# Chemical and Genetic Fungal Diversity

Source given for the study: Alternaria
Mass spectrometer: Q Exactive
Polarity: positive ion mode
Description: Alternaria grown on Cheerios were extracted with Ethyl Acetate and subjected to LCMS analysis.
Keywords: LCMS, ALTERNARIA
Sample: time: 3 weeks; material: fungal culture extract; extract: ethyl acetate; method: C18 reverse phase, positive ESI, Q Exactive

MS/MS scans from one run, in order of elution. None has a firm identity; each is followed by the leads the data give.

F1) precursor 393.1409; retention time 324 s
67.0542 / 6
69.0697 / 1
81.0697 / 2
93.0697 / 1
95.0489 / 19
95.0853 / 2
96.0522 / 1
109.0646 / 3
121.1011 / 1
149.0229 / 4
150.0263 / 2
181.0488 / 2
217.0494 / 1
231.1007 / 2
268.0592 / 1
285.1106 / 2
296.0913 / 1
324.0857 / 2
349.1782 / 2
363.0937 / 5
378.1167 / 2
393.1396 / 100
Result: Likely formula C20H22N2O5 ([M+Na]+, ion C20H22N2NaO5+). (p = 0.78).
Annotated peaks: 67.0542: C5H7+; 69.0697: C5H9+; 81.0697: C6H9+; 93.0697: C7H9+; 95.0489: C6H7O+; 95.0853: C7H11+; 109.0646: C7H9O+; 121.1011: C9H13+; 149.0229: C8H5O3+; 181.0488: C9H9O4+; 217.0494: C12H9O4+; 231.1007: C14H15O3+; 268.0592: C15H10NO4+; 285.1106: C17H17O4+; 296.0913: C17H14NO4+; 324.0857: C18H14NO5+; 363.0937: C18H16N2NaO5+; 378.1167: C19H19N2NaO5+•; 393.1396: precursor

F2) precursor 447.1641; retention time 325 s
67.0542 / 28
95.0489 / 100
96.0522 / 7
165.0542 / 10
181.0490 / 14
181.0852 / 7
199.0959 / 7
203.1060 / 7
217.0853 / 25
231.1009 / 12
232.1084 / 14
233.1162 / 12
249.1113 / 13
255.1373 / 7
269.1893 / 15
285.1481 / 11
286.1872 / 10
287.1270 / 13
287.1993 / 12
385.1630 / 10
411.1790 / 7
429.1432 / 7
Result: Likely formula C23H26O9 ([M+H]+, ion C23H27O9+). (p = 0.85).
Annotated peaks: 67.0542: C5H7+; 95.0489: C6H7O+; 165.0542: C9H9O3+; 181.0490: C9H9O4+; 181.0852: C10H13O3+; 199.0959: C10H15O4+; 203.1060: C13H15O2+; 217.0853: C13H13O3+; 231.1009: C14H15O3+; 232.1084: C14H16O3+•; 233.1162: C14H17O3+; 249.1113: C14H17O4+; 255.1373: C17H19O2+; 269.1893: C19H25O+; 285.1481: C18H21O3+; 287.1270: C17H19O4+; 385.1630: C22H25O6+

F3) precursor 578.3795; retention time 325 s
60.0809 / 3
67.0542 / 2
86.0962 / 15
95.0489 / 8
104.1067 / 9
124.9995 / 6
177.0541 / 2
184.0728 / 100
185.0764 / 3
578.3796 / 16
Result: Likely formula C29H56NO8P ([M+H]+, ion C29H57NO8P+). Class: Glycerophospholipids. (p = 0.81).
Annotated peaks: 86.0962: C5H12N+; 95.0489: C6H7O+; 104.1067: C5H14NO+; 124.9995: C2H6O4P+; 184.0728: C5H15NO4P+; 578.3796: precursor

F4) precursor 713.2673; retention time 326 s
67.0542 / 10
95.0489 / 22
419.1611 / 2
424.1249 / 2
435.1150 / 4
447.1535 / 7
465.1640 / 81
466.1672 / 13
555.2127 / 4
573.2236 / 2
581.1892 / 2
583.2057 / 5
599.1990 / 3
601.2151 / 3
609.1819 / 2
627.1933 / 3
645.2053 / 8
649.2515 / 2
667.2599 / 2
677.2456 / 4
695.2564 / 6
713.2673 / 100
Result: Neutral losses: C5H8 to 645.2053. By mass alone: 95.0489 C6H7O+, 67.0542 C5H7+.

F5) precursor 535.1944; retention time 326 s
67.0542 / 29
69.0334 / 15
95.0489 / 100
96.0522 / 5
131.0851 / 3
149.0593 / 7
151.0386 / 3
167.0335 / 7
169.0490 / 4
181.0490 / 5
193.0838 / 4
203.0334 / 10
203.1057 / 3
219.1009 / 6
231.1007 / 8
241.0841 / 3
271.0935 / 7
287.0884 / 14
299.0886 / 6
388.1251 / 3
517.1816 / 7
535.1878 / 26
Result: By mass alone: 95.0489 C6H7O+, 69.0334 C4H5O+, 67.0542 C5H7+.

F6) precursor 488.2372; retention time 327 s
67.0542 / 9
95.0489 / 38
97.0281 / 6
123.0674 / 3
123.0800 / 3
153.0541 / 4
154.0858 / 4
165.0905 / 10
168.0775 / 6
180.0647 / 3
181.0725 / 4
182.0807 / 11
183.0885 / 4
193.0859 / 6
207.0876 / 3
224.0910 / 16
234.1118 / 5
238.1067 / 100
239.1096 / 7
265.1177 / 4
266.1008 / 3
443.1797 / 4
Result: By mass alone: 97.0281 C5H5O2+, 95.0489 C6H7O+, 67.0542 C5H7+. Tentative formulas, best first: C25H34N3O7+ 0.36.

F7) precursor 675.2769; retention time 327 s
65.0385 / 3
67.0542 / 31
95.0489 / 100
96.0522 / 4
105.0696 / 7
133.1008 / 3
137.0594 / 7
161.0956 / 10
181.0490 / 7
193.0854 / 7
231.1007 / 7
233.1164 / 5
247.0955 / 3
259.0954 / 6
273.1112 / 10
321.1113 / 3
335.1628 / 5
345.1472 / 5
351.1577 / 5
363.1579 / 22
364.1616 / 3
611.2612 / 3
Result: By mass alone: 105.0696 C8H9+, 95.0489 C6H7O+, 67.0542 C5H7+. Tentative formulas, best first: C38H43O11+ 0.47.

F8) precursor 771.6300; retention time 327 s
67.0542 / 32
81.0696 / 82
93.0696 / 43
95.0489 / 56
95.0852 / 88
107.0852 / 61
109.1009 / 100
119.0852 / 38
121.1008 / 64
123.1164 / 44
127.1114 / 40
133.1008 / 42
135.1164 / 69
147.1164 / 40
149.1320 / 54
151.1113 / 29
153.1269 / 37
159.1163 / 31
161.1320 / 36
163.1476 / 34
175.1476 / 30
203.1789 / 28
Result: By mass alone: 163.1476 C12H19+, 161.1320 C12H17+, 159.1163 C12H15+, 153.1269 C10H17O+, 151.1113 C10H15O+, 149.1320 C11H17+, 147.1164 C11H15+, 135.1164 C10H15+, 133.1008 C10H13+, 127.1114 C8H15O+, 123.1164 C9H15+, 121.1008 C9H13+, 119.0852 C9H11+, 109.1009 C8H13+, 107.0852 C8H11+, 95.0852 C7H11+, 95.0489 C6H7O+, 93.0696 C7H9+, 81.0696 C6H9+, 67.0542 C5H7+.

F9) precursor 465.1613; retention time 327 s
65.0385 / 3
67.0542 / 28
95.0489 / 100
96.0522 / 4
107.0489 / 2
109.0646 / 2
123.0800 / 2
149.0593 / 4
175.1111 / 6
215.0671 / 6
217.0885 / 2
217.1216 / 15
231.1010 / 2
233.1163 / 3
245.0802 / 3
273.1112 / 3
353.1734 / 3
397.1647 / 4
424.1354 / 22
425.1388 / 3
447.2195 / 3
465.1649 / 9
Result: By mass alone: 95.0489 C6H7O+, 67.0542 C5H7+. Tentative formulas, best first: C21H29N4O4S2+ 0.16.

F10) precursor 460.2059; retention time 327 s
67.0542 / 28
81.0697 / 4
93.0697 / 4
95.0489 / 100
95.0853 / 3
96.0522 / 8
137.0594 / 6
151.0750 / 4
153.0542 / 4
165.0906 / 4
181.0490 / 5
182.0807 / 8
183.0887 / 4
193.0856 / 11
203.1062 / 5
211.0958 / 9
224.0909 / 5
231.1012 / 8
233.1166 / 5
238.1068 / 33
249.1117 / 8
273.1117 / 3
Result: Ion formula probably C23H30N3O7+. This ion alone may not settle the call. (p = 0.67).
Annotated peaks: 67.0542: C5H7+; 95.0489: C6H7O+; 137.0594: C8H9O2+; 165.0906: C10H13O2+; 181.0490: C9H9O4+; 182.0807: C9H12NO3+; 193.0856: C11H13O3+; 203.1062: C13H15O2+; 211.0958: C11H15O4+; 224.0909: C11H14NO4+; 231.1012: C14H15O3+; 233.1166: C14H17O3+; 238.1068: C12H16NO4+; 249.1117: C14H17O4+

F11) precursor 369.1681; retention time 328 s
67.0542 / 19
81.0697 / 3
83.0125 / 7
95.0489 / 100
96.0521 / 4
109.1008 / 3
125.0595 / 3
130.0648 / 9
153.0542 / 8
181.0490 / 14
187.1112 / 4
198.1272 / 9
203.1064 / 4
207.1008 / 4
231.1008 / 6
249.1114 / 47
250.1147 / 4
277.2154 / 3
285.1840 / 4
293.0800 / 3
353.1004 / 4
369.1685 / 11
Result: Tentative formulas, best first: C22H25O5+ 0.63. If C22H25O5+: assigned ions: 285.1840 C19H25O2+, 249.1114 C14H17O4+, 231.1008 C14H15O3+, 207.1008 C12H15O3+, 203.1064 C13H15O2+, 181.0490 C9H9O4+, 153.0542 C8H9O3+, 95.0489 C6H7O+, 83.0125 C4H3O2+, 67.0542 C5H7+.

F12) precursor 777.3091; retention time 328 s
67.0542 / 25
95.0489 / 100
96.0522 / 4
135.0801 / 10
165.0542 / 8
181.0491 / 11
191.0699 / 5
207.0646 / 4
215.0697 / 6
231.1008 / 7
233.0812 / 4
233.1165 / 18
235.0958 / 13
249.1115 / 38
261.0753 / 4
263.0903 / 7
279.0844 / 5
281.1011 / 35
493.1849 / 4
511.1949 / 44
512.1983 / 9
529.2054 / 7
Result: Likely formula C42H48O14 ([M+H]+, ion C42H49O14+). Class: Organooxygen compounds. (p = 0.71).
Annotated peaks: 67.0542: C5H7+; 95.0489: C6H7O+; 135.0801: C9H11O+; 165.0542: C9H9O3+; 181.0491: C9H9O4+; 191.0699: C11H11O3+; 207.0646: C11H11O4+; 215.0697: C13H11O3+; 231.1008: C14H15O3+; 233.0812: C13H13O4+; 233.1165: C14H17O3+; 235.0958: C13H15O4+; 249.1115: C14H17O4+; 261.0753: C14H13O5+; 263.0903: C14H15O5+; 281.1011: C14H17O6+; 511.1949: C28H31O9+; 529.2054: C28H33O10+

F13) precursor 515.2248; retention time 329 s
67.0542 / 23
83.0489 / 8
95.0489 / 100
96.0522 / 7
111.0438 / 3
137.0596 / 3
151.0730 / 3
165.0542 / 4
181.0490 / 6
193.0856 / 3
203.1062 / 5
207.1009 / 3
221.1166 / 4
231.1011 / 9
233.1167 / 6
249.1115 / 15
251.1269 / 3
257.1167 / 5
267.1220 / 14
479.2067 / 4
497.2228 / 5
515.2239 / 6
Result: Likely formula C28H34O9 ([M+H]+, ion C28H35O9+). (p = 0.77).
Annotated peaks: 67.0542: C5H7+; 83.0489: C5H7O+; 95.0489: C6H7O+; 165.0542: C9H9O3+; 181.0490: C9H9O4+; 203.1062: C13H15O2+; 221.1166: C13H17O3+; 231.1011: C14H15O3+; 233.1167: C14H17O3+; 249.1115: C14H17O4+; 257.1167: C16H17O3+; 267.1220: C14H19O5+; 515.2239: precursor

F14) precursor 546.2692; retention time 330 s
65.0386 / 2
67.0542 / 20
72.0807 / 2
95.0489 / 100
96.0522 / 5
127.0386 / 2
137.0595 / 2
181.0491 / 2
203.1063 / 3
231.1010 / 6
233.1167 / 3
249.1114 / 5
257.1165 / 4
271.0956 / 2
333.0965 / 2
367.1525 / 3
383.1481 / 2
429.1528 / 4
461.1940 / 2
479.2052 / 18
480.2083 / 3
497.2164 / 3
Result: By mass alone: 95.0489 C6H7O+, 67.0542 C5H7+. Tentative formulas, best first: C29H40NO9+ 0.39.

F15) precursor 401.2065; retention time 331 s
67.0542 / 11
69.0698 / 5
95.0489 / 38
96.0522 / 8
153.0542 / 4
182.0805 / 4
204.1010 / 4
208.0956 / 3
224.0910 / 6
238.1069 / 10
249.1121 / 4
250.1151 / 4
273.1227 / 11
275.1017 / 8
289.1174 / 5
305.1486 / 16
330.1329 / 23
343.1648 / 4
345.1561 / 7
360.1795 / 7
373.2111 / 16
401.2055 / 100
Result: Ion formula probably C25H30NaO3+. This ion alone may not settle the call.
